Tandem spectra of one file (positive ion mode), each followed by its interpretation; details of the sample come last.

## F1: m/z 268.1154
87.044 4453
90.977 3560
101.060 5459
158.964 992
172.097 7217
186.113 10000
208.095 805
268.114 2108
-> Likely formula C11H19NO5 ([M+Na]+, ion C11H19NNaO5+). Another ion of the same compound would help confirm this. Retention 448 s.
Peak formulas, by exact mass: 268.114: C11H19NNaO5+ (precursor) | 208.095: C9H15NNaO3+ (C2H4O2 lost) | 186.113: C9H16NO3+ (C2H3NaO2 lost) | 172.097: C8H14NO3+ (C3H5NaO2 lost) | 101.060: C5H9O2+ | 87.044: C4H7O2+

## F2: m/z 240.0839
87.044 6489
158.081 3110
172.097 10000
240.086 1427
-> Formula candidates: C9H15NNaO5+ (score 0.15, explains 88%). Fragments with one fitting formula: 158.081 C7H12NO3+, 87.044 C4H7O2+. Retention 444 s.

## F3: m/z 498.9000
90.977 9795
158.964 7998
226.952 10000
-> Likely salt cluster ion: C7H3O10F6Na6+. Retention 456 s.

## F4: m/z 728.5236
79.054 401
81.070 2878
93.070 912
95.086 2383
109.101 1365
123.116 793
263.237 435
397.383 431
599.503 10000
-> Likely CCCCCC=CCC=CCCCCCCCC(=O)OCC(COP(=O)(O)OC)OC(=O)CCCCCCCC=CCC=CCCCCC or a close isomer (C40H71O8P, [M+NH4]+). Likely class: Glycerophospholipids. Retention 454 s.
Structure candidates for C40H71O8P [M+NH4]+, most likely first: CCCCCC=CCC=CCCCCCCCC(=O)OCC(COP(=O)(O)OC)OC(=O)CCCCCCCC=CCC=CCCCCC: 74% | CCC=CCC=CCC=CCCCCCCCCCC(=O)OC(COC(=O)CCCCCCCC=CCCCCCC)COP(=O)(O)OC: 3% | none of these: 23%
Peak formulas, by exact mass: 599.503: C39H67O4+ | 397.383: C29H49+ | 263.237: C18H31O+ | 123.116: C9H15+ | 109.101: C8H13+ | 95.086: C7H11+ | 93.070: C7H9+ | 81.070: C6H9+ | 79.054: C6H7+

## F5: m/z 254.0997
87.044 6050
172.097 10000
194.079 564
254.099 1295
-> Tentatively 2-[acetyl(2-acetyloxyethyl)amino]ethyl acetate, CC(=O)OCCN(CCOC(C)=O)C(C)=O (C10H17NO5, [M+Na]+). Likely class: Carboxylic acids and derivatives. Retention 444 s.
Structure candidates for C10H17NO5 [M+Na]+, most likely first: 2-[acetyl(2-acetyloxyethyl)amino]ethyl acetate, CC(=O)OCCN(CCOC(C)=O)C(C)=O: 65% | none of these: 35%
Peak formulas, by exact mass: 254.099: C10H17NNaO5+ (precursor) | 194.079: C8H13NNaO3+ (C2H4O2 lost) | 172.097: C8H14NO3+ (C2H3NaO2 lost) | 87.044: C4H7O2+

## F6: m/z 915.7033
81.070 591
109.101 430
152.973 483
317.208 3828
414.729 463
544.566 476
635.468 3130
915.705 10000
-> Fragments with one fitting formula: 109.101 C8H13+, 81.070 C6H9+. Retention 452 s.

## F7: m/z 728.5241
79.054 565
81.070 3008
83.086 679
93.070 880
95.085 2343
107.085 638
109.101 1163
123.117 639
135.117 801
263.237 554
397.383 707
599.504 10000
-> Likely CCCCCC=CCC=CCCCCCCCC(=O)OCC(COP(=O)(O)OC)OC(=O)CCCCCCCC=CCC=CCCCCC or a close isomer (C40H71O8P, [M+NH4]+). Retention 441 s.
Structure candidates for C40H71O8P [M+NH4]+, most likely first: CCCCCC=CCC=CCCCCCCCC(=O)OCC(COP(=O)(O)OC)OC(=O)CCCCCCCC=CCC=CCCCCC: 74% | CCC=CCC=CCC=CCCCCCCCCCC(=O)OC(COC(=O)CCCCCCCC=CCCCCCC)COP(=O)(O)OC: 3% | none of these: 23%
Peak formulas, by exact mass: 599.504: C39H67O4+ | 397.383: C29H49+ | 263.237: C18H31O+ | 135.117: C10H15+ | 123.117: C9H15+ | 109.101: C8H13+ | 107.085: C8H11+ | 95.085: C7H11+ | 93.070: C7H9+ | 83.086: C6H11+ | 81.070: C6H9+ | 79.054: C6H7+

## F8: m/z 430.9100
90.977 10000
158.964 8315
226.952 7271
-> Reads as inorganic or metal-containing ion. Retention 450 s.

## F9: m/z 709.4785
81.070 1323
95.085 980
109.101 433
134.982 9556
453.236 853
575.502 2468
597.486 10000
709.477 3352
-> Likely formula C38H71O8P ([M+Na]+, ion C38H71NaO8P+). Likely class: Glycerophospholipids. Retention 443 s.
Structure candidates for C38H71O8P [M+Na]+, most likely first: CCCCCC=CCC=CCCCCCCCC(=O)OC(COC(=O)CCCCCCCCCCCCCCC)COP(=O)(O)OC: 30% | CCCCCC=CCC=CCCCCCCCC(=O)OCC(COP(=O)(O)OC)OC(=O)CCCCCCCCCCCCCCC (in silico): 5% | CCCCCCC=CCC=CCCCCCCCC(=O)OC(COC(=O)CCCCCCCCCCCCCC)COP(=O)(O)OC: 4% | CCCCCC=CCC=CCCCCCCCCCC(=O)OC(COC(=O)CCCCCCCCCCCCC)COP(=O)(O)OC: 3% | none of these: 58%
Peak formulas, by exact mass: 709.477: C38H71NaO8P+ (precursor) | 453.236: C22H39NaO6P+ | 134.982: CH5NaO4P+ | 109.101: C8H13+ | 95.085: C7H11+ | 81.070: C6H9+

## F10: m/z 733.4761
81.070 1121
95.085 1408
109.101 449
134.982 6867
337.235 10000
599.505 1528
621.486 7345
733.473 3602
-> [M+Na]+ of C40H71O8P; a weak lead is CCCCCC=CCC=CCCCCCCCC(=O)OCC(COP(=O)(O)OC)OC(=O)CCCCCCCC=CCC=CCCCCC or something close to it. Retention 441 s.
Structure candidates for C40H71O8P [M+Na]+, most likely first: CCCCCC=CCC=CCCCCCCCC(=O)OCC(COP(=O)(O)OC)OC(=O)CCCCCCCC=CCC=CCCCCC: 59% | CCC=CCC=CCC=CCCCCCCCCCC(=O)OC(COC(=O)CCCCCCCC=CCCCCCC)COP(=O)(O)OC: 4% | none of these: 37%
Peak formulas, by exact mass: 733.473: C40H71NaO8P+ (precursor) | 599.505: C39H67O4+ | 337.235: C18H34NaO4+ | 134.982: CH5NaO4P+ | 109.101: C8H13+ | 95.085: C7H11+ | 81.070: C6H9+

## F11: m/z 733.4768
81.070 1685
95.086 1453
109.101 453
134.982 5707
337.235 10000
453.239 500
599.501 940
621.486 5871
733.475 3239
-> [M+Na]+ of C40H71O8P; a weak lead is CCCCCC=CCC=CCCCCCCCC(=O)OCC(COP(=O)(O)OC)OC(=O)CCCCCCCC=CCC=CCCCCC or something close to it. Retention 447 s.
Structure candidates for C40H71O8P [M+Na]+, most likely first: CCCCCC=CCC=CCCCCCCCC(=O)OCC(COP(=O)(O)OC)OC(=O)CCCCCCCC=CCC=CCCCCC: 59% | CCC=CCC=CCC=CCCCCCCCCCC(=O)OC(COC(=O)CCCCCCCC=CCCCCCC)COP(=O)(O)OC: 4% | none of these: 37%
Peak formulas, by exact mass: 733.475: C40H71NaO8P+ (precursor) | 337.235: C18H34NaO4+ | 134.982: CH5NaO4P+ | 109.101: C8H13+ | 95.086: C7H11+ | 81.070: C6H9+

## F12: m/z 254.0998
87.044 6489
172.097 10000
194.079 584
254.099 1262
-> Tentatively 2-[acetyl(2-acetyloxyethyl)amino]ethyl acetate, CC(=O)OCCN(CCOC(C)=O)C(C)=O (C10H17NO5, [M+Na]+). Likely class: Carboxylic acids and derivatives. Retention 450 s.
Structure candidates for C10H17NO5 [M+Na]+, most likely first: 2-[acetyl(2-acetyloxyethyl)amino]ethyl acetate, CC(=O)OCCN(CCOC(C)=O)C(C)=O: 65% | none of these: 35%
Peak formulas, by exact mass: 254.099: C10H17NNaO5+ (precursor) | 194.079: C8H13NNaO3+ (C2H4O2 lost) | 172.097: C8H14NO3+ (C2H3NaO2 lost) | 87.044: C4H7O2+

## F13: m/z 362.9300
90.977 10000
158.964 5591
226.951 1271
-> Likely salt cluster ion: C2H9O10SNa6+. Retention 454 s.

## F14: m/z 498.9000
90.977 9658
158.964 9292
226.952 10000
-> Likely salt cluster ion: C7H3O10F6Na6+. Retention 449 s.

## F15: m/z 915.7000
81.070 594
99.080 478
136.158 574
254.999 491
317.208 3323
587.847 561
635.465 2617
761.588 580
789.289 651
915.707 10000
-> Ion formula probably C57H96NaO7+. Retention 444 s.
Peak formulas, by exact mass: 915.707: C57H96NaO7+ (precursor) | 317.208: C18H30NaO3+ | 99.080: C6H11O+ | 81.070: C6H9+

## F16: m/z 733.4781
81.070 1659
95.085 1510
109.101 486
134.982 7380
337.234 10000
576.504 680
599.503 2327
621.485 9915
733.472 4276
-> [M+Na]+ of C40H71O8P; a weak lead is CCCCCC=CCC=CCCCCCCCC(=O)OCC(COP(=O)(O)OC)OC(=O)CCCCCCCC=CCC=CCCCCC or something close to it. Retention 439 s.
Structure candidates for C40H71O8P [M+Na]+, most likely first: CCCCCC=CCC=CCCCCCCCC(=O)OCC(COP(=O)(O)OC)OC(=O)CCCCCCCC=CCC=CCCCCC: 59% | CCC=CCC=CCC=CCCCCCCCCCC(=O)OC(COC(=O)CCCCCCCC=CCCCCCC)COP(=O)(O)OC: 4% | none of these: 37%
Peak formulas, by exact mass: 733.472: C40H71NaO8P+ (precursor) | 337.234: C18H34NaO4+ | 134.982: CH5NaO4P+ | 109.101: C8H13+ | 95.085: C7H11+ | 81.070: C6H9+

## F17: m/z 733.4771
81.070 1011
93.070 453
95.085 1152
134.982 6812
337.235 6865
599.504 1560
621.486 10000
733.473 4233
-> Ion formula probably C40H71NaO8P+. Retention 453 s.
Peak formulas, by exact mass: 733.473: C40H71NaO8P+ (precursor) | 337.235: C18H34NaO4+ | 134.982: CH5NaO4P+ | 95.085: C7H11+ | 93.070: C7H9+ | 81.070: C6H9+

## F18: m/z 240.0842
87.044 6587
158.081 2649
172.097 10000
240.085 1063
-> Ion formula probably C9H15NNaO5+. Another ion of the same compound would help confirm this. Retention 455 s.
Peak formulas, by exact mass: 240.085: C9H15NNaO5+ (precursor) | 172.097: C8H14NO3+ (CHNaO2 lost) | 158.081: C7H12NO3+ (C2H3NaO2 lost) | 87.044: C4H7O2+

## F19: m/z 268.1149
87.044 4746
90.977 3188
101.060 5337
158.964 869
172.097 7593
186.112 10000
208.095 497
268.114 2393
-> Likely formula C11H19NO5 ([M+Na]+, ion C11H19NNaO5+). Likely class: Carboxylic acids and derivatives. Another ion of the same compound would help confirm this. Retention 442 s.
Peak formulas, by exact mass: 268.114: C11H19NNaO5+ (precursor) | 208.095: C9H15NNaO3+ (C2H4O2 lost) | 186.112: C9H16NO3+ (C2H3NaO2 lost) | 172.097: C8H14NO3+ (C3H5NaO2 lost) | 101.060: C5H9O2+ | 87.044: C4H7O2+

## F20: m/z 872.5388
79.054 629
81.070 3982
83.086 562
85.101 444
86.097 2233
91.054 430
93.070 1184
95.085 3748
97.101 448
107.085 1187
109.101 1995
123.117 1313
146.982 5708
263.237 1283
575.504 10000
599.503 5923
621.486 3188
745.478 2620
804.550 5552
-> Fragments with one fitting formula: 123.117 C9H15+, 109.101 C8H13+, 107.085 C8H11+, 95.085 C7H11+, 93.070 C7H9+, 86.097 C5H12N+, 83.086 C6H11+, 81.070 C6H9+, 79.054 C6H7+. Possible markers: 86.097 (leucine or isoleucine immonium). Retention 442 s.

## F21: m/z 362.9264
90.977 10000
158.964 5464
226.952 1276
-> Likely salt cluster ion: C5H5O10Na6+. Retention 437 s.

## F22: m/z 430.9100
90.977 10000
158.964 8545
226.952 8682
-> Reads as inorganic or metal-containing ion. Retention 444 s.

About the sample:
MS platform: Q-Exactive
Run type: blank
Project: Corn Time Laps II
Tags: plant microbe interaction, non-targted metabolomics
